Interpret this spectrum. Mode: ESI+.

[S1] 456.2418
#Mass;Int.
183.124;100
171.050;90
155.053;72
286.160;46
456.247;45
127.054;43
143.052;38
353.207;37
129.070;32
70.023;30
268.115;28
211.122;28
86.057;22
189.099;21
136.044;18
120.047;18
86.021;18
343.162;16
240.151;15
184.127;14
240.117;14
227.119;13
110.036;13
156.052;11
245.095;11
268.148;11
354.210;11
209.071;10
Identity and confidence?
Low-mass fragments fit 127.054 C10H7+. tR 1.2 min.

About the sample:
Organism: Paenibacillus
Instrument: impact HD
Material: bacterial culture extract
Medium: Nutrient Broth
Time: 96 h
Treatment: coffee extract
Dataset: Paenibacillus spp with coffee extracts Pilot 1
